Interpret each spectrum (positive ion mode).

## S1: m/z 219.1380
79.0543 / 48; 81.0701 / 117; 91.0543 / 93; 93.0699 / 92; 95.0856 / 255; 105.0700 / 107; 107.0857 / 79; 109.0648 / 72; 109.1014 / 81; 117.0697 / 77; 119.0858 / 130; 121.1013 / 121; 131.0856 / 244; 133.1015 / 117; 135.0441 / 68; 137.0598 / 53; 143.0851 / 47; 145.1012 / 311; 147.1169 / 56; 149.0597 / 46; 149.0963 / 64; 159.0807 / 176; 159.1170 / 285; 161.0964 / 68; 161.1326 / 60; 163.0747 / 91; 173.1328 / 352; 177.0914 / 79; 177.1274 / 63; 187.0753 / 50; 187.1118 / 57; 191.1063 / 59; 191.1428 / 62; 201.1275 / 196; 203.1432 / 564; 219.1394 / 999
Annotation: Composition C14H19O2+; not identified further. Observed at 9.7 min.
Assigned peaks: 219.1394 C14H19O2+ (precursor); 201.1275 C14H17O+; 191.1428 C13H19O+; 191.1063 C12H15O2+; 187.1118 C13H15O+; 177.1274 C12H17O+; 177.0914 C11H13O2+; 173.1328 C13H17+; 163.0747 C10H11O2+; 161.1326 C12H17+; 161.0964 C11H13O+; 159.1170 C12H15+; 159.0807 C11H11O+; 149.0963 C10H13O+; 149.0597 C9H9O2+; 147.1169 C11H15+; 145.1012 C11H13+; 143.0851 C11H11+; 137.0598 C8H9O2+; 135.0441 C8H7O2+; 133.1015 C10H13+; 131.0856 C10H11+; 121.1013 C9H13+; 119.0858 C9H11+; 117.0697 C9H9+; 109.1014 C8H13+; 109.0648 C7H9O+; 107.0857 C8H11+; 105.0700 C8H9+; 95.0856 C7H11+; 93.0699 C7H9+; 91.0543 C7H7+; 81.0701 C6H9+; 79.0543 C6H7+

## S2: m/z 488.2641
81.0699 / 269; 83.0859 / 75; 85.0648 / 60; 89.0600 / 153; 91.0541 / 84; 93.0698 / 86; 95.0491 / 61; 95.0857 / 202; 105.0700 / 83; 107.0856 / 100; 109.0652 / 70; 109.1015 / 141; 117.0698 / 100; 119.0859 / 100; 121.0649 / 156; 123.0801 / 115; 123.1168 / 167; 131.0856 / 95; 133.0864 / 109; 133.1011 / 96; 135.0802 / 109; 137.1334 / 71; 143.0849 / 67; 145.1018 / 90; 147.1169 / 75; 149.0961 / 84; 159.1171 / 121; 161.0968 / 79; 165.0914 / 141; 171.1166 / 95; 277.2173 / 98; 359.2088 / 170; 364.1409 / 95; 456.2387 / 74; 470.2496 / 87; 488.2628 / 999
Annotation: Ion formula probably C27H38NO7+. A better scan would help confirm this. Observed at 10.5 min.
Assigned peaks: 488.2628 C27H38NO7+ (precursor); 456.2387 C26H34NO6+; 359.2088 C21H29NO4+•; 277.2173 C18H29O2+; 171.1166 C13H15+; 165.0914 C10H13O2+; 161.0968 C11H13O+; 159.1171 C12H15+; 149.0961 C10H13O+; 147.1169 C11H15+; 145.1018 C11H13+; 143.0849 C11H11+; 137.1334 C10H17+; 135.0802 C9H11O+; 133.1011 C10H13+; 131.0856 C10H11+; 123.1168 C9H15+; 123.0801 C8H11O+; 121.0649 C8H9O+; 119.0859 C9H11+; 117.0698 C9H9+; 109.1015 C8H13+; 109.0652 C7H9O+; 107.0856 C8H11+; 105.0700 C8H9+; 95.0857 C7H11+; 95.0491 C6H7O+; 93.0698 C7H9+; 91.0541 C7H7+; 85.0648 C5H9O+; 83.0859 C6H11+; 81.0699 C6H9+

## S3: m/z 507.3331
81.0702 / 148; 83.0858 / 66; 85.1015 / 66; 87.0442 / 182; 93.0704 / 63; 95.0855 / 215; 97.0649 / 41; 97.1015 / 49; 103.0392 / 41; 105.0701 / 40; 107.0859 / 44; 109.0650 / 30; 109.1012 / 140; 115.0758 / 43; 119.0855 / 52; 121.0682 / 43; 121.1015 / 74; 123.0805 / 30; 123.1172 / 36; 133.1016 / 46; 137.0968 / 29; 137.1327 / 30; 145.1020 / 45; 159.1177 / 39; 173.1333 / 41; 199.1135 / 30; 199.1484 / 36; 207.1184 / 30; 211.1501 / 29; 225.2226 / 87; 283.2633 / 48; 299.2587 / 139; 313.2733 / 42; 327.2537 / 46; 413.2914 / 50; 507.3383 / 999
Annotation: Candidate ion formulas, none certain: C30H43N4O3+ (87% of fragment height); C29H47O7+ (83% of fragment height). By mass alone: 137.1327 C10H17+, 133.1016 C10H13+, 123.1172 C9H15+, 123.0805 C8H11O+, 121.1015 C9H13+, 119.0855 C9H11+, 115.0758 C6H11O2+, 109.1012 C8H13+, 109.0650 C7H9O+, 107.0859 C8H11+, 105.0701 C8H9+, 103.0392 C4H7O3+, 97.1015 C7H13+, 97.0649 C6H9O+, 95.0855 C7H11+, 93.0704 C7H9+, 87.0442 C4H7O2+, 85.1015 C6H13+, 83.0858 C6H11+, 81.0702 C6H9+. Observed at 10.6 min.

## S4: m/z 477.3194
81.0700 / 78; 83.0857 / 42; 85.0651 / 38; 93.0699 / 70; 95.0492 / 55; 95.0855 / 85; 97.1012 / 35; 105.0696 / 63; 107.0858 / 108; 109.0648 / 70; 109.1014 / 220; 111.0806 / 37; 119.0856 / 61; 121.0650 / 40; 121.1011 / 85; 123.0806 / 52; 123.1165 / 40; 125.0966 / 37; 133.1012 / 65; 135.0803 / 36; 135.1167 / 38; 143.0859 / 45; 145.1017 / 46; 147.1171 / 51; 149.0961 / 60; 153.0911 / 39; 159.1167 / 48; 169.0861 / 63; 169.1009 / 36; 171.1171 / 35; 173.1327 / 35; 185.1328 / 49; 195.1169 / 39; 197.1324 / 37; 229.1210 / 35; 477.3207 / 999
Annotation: Ion formula probably C20H49N2O8S+. Another ion of the same compound would help confirm this. Observed at 10.8 min.
Assigned peaks: 477.3207 C20H49N2O8S+ (precursor); 197.1324 C15H17+; 185.1328 C14H17+; 173.1327 C13H17+; 171.1171 C13H15+; 169.1009 C13H13+; 169.0861 C9H13O3+; 159.1167 C12H15+; 153.0911 C9H13O2+; 149.0961 C10H13O+; 147.1171 C11H15+; 145.1017 C11H13+; 143.0859 C11H11+; 135.1167 C10H15+; 135.0803 C9H11O+; 133.1012 C10H13+; 125.0966 C8H13O+; 123.1165 C9H15+; 123.0806 C8H11O+; 121.1011 C9H13+; 121.0650 C8H9O+; 119.0856 C9H11+; 111.0806 C7H11O+; 109.1014 C8H13+; 109.0648 C7H9O+; 107.0858 C8H11+; 105.0696 C8H9+; 97.1012 C7H13+; 95.0855 C7H11+; 95.0492 C6H7O+; 93.0699 C7H9+; 85.0651 C5H9O+; 83.0857 C6H11+; 81.0700 C6H9+

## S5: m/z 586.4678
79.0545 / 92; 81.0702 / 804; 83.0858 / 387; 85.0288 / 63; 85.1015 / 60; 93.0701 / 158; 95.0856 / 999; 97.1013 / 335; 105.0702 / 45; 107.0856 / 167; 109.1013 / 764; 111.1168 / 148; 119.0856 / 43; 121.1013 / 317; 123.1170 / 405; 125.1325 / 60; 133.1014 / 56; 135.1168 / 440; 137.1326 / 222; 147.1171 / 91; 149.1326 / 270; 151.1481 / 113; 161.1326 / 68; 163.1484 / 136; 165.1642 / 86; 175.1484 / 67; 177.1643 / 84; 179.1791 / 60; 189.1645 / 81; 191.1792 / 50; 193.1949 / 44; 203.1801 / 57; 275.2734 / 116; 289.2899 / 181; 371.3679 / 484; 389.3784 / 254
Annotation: Ion formula probably C33H64NO7+. Observed at 11.4 min.
Assigned peaks: 389.3784 C27H49O+; 289.2899 C21H37+; 275.2734 C20H35+; 203.1801 C15H23+; 193.1949 C14H25+; 191.1792 C14H23+; 189.1645 C14H21+; 179.1791 C13H23+; 177.1643 C13H21+; 175.1484 C13H19+; 165.1642 C12H21+; 163.1484 C12H19+; 161.1326 C12H17+; 151.1481 C11H19+; 149.1326 C11H17+; 147.1171 C11H15+; 137.1326 C10H17+; 135.1168 C10H15+; 133.1014 C10H13+; 125.1325 C9H17+; 123.1170 C9H15+; 121.1013 C9H13+; 119.0856 C9H11+; 111.1168 C8H15+; 109.1013 C8H13+; 107.0856 C8H11+; 105.0702 C8H9+; 97.1013 C7H13+; 95.0856 C7H11+; 93.0701 C7H9+; 85.1015 C6H13+; 85.0288 C4H5O2+; 83.0858 C6H11+; 81.0702 C6H9+; 79.0545 C6H7+

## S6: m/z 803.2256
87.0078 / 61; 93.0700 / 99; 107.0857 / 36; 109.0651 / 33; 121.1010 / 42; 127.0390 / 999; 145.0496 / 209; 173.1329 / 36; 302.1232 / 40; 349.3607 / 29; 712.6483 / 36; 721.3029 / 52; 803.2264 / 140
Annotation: By mass alone: 145.0496 C6H9O4+, 127.0390 C6H7O3+, 93.0700 C7H9+, 87.0078 C3H3O3+. Observed at 9.3 min.

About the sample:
Source given for the study: environmental samples
Instrument: Q Exactive
Preparation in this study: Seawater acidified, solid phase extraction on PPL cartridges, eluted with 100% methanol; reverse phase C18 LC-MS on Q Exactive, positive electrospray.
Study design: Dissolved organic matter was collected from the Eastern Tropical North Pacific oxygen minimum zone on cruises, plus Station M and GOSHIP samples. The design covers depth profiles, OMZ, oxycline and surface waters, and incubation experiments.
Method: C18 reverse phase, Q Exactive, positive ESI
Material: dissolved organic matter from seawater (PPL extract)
Extract: solid phase extraction (PPL), methanol
Title: Lab ETNP 2017 and 2018
Keywords: DOM, marine metabolomes
